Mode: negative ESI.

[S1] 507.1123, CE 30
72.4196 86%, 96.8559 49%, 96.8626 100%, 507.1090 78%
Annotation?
The ion is C23H23O13-. This ion alone may not settle the call. Some main peaks are unassigned, so the spectrum may be mixed.

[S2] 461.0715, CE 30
85.0268 8%, 96.8566 6%, 96.8635 6%, 113.0215 14%, 285.0384 100% (C15H9O6-), 461.0709 10% (C21H17O12- precursor)
Which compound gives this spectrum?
[M-H]- of C21H18O12; probably Luteolin 7-glucuronide, O=C(O)C1OC(Oc2cc(O)c3c(=O)cc(-c4ccc(O)c(O)c4)oc3c2)C(O)C(O)C1O or a near isomer. Class: Flavonoids.
Possible structures for C21H18O12 [M-H]- (probability): Scutellarein-7-glucuronide, O=C(O)C1OC(Oc2cc3oc(-c4ccc(O)cc4)cc(=O)c3c(O)c2O)C(O)C(O)C1O, p=13%; Luteolin 7-glucuronide, O=C(O)C1OC(Oc2cc(O)c3c(=O)cc(-c4ccc(O)c(O)c4)oc3c2)C(O)C(O)C1O, p=10%; Luteolin 3'-o-glucuronide, O=C(O)C1OC(Oc2cc(-c3cc(=O)c4c(O)cc(O)cc4o3)ccc2O)C(O)C(O)C1O, p=3%; something else, p=74%

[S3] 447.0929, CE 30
300.0258 66% (C15H8O7-•), 301.0334 57% (C15H9O7-), 447.0891 100% (C21H19O11- precursor)
Best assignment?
Likely formula C21H20O11 ([M-H]-, ion C21H19O11-). Class: Flavonoids.
Possible structures for C21H20O11 [M-H]- (probability): quercitrin, CC1OC(Oc2c(-c3ccc(O)c(O)c3)oc3cc(O)cc(O)c3c2=O)C(O)C(O)C1O, p=7%; CC1OC(Oc2c(-c3ccc(O)c(O)c3O)oc3cc(O)ccc3c2=O)C(O)C(O)C1O, p=7%; CC1OC(Oc2cc3oc(-c4ccc(O)c(O)c4)cc(=O)c3c(O)c2O)C(O)C(O)C1O, p=7%; quercetin 3-O-rhamnofuranoside, CC(O)C1OC(Oc2c(-c3ccc(O)c(O)c3)oc3cc(O)cc(O)c3c2=O)C(O)C1O, p=5%; something else, p=74%

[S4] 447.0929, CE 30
300.0255 76% (C15H8O7-•), 301.0327 58% (C15H9O7-), 447.0876 100% (C21H19O11- precursor)
What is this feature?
Likely formula C21H20O11 ([M-H]-, ion C21H19O11-). Class: Flavonoids.
Possible structures for C21H20O11 [M-H]- (probability): quercitrin, CC1OC(Oc2c(-c3ccc(O)c(O)c3)oc3cc(O)cc(O)c3c2=O)C(O)C(O)C1O, p=7%; CC1OC(Oc2c(-c3ccc(O)c(O)c3O)oc3cc(O)ccc3c2=O)C(O)C(O)C1O, p=7%; CC1OC(Oc2cc3oc(-c4ccc(O)c(O)c4)cc(=O)c3c(O)c2O)C(O)C(O)C1O, p=7%; quercetin 3-O-rhamnofuranoside, CC(O)C1OC(Oc2c(-c3ccc(O)c(O)c3)oc3cc(O)cc(O)c3c2=O)C(O)C1O, p=5%; something else, p=74%

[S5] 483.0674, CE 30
96.8569 43%, 96.8636 28%, 300.0254 28% (C15H8O7-•), 301.0326 25% (C15H9O7-), 447.0911 100% (C21H19O11-)
Which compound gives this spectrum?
Likely formula C21H20O11 ([M+Cl]-, ion C21H20ClO11-). Class: Flavonoids.
Possible structures for C21H20O11 [M+Cl]- (probability): quercitrin, CC1OC(Oc2c(-c3ccc(O)c(O)c3)oc3cc(O)cc(O)c3c2=O)C(O)C(O)C1O, p=27%; CC1OC(Oc2c(O)c(O)cc3oc(-c4ccc(O)c(O)c4)cc(=O)c23)C(O)C(O)C1O, p=3%; something else, p=70%

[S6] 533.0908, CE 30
284.0302 85% (C15H8O6-•), 285.0381 100% (C15H9O6-)
What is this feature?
Tentatively UNII-Y21Y84KXUM, O=C(O)CC(=O)OCC1OC(Oc2c(-c3ccc(O)cc3)oc3cc(O)cc(O)c3c2=O)C(O)C(O)C1O or a related isomer (C24H22O14, [M-H]-). Class: Flavonoids.
Possible structures for C24H22O14 [M-H]- (probability): UNII-Y21Y84KXUM, O=C(O)CC(=O)OCC1OC(Oc2c(-c3ccc(O)cc3)oc3cc(O)cc(O)c3c2=O)C(O)C(O)C1O, p=12%; something else, p=88%

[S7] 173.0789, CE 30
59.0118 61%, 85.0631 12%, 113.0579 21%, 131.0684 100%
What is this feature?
Neutral losses: C2H2O to 131.0684, C2H4O2 to 113.0579. Formula: undetermined. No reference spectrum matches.

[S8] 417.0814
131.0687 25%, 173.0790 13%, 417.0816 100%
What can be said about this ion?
The ion is C20H17O10-. A better scan would help confirm this.

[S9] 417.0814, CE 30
96.8591 9%, 227.0323 29% (C13H7O4-), 255.0272 70%, 284.0302 100% (C15H8O6-•), 285.0381 82% (C15H9O6-), 417.0801 86% (C20H17O10- precursor)
Identity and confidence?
[M-H]- of C20H18O10; probably Juglanin, O=c1c(OC2OC(CO)C(O)C2O)c(-c2ccc(O)cc2)oc2cc(O)cc(O)c12 or a near isomer. Class: Flavonoids.
Possible structures for C20H18O10 [M-H]- (probability): Juglanin, O=c1c(OC2OC(CO)C(O)C2O)c(-c2ccc(O)cc2)oc2cc(O)cc(O)c12, p=20%; Kaempferol-3-O-arabinoside, O=c1c(OC2OCC(O)C(O)C2O)c(-c2ccc(O)cc2)oc2cc(O)cc(O)c12, p=14%; something else, p=66%

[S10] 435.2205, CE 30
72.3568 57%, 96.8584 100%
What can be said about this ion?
Tentative composition C20H35O10-. This ion alone may not settle the call. Some main peaks are unassigned, so the spectrum may be mixed.

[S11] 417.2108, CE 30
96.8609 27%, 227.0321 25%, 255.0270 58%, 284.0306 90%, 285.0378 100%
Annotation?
The ion is C20H33O9-. Some main peaks are unassigned, so the spectrum may be mixed.

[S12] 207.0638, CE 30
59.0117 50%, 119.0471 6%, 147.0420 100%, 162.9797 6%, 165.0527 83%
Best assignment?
Neutral losses: C2H2O to 165.0527, C2H4O2 to 147.0420. Formula: undetermined. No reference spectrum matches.

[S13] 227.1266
209.1159 32% (C12H17O3-), 210.1193 3%, 227.1268 100% (C12H19O4- precursor)
What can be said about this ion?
Likely formula C12H20O4 ([M-H]-, ion C12H19O4-). A better scan would help confirm this.

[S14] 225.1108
207.1004 36% (C12H15O3-), 208.1032 4%, 225.1109 100% (C12H17O4- precursor)
Annotation?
Likely formula C12H18O4 ([M-H]-, ion C12H17O4-). A better scan would help confirm this.

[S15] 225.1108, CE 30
109.0629 51%, 163.1102 34% (C11H15O-), 204.9870 55%, 207.1007 100% (C12H15O3-), 225.1109 75% (C12H17O4- precursor)
Identity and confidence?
Likely formula C12H18O4 ([M-H]-, ion C12H17O4-).

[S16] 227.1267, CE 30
165.1256 23% (C11H17O-), 183.1360 100% (C11H19O2-), 227.1265 15% (C12H19O4- precursor)
Best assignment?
A weak lead: FA 12:2;O2, C12H20O4, [M-H]-.

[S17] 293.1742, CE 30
220.1437 39% (C14H20O2-•), 221.1525 86% (C14H21O2-), 236.1035 100% (C13H16O4-•)
Which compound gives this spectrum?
Likely formula C17H26O4 ([M-H]-, ion C17H25O4-).
Possible structures for C17H26O4 [M-H]- (probability): CC(C)(C)C1=CC(O)(CCC(=O)O)C=C(C(C)(C)C)C1=O, p=37%; CCOC(=O)C1=CC(O)(C(C)(C)C)C(=O)C(C(C)(C)C)=C1, p=4%; (3,5-ditert-butyl-4-hydroxyphenyl) 3-hydroxypropanoate, CC(C)(C)c1cc(OC(=O)CCO)cc(C(C)(C)C)c1O, p=4%; something else, p=55%

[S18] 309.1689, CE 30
152.0816 39% (C9H12O2-•), 209.1526 79% (C13H21O2-), 309.1679 100% (C17H25O5- precursor)
What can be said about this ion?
Tentative composition C17H25O5-.
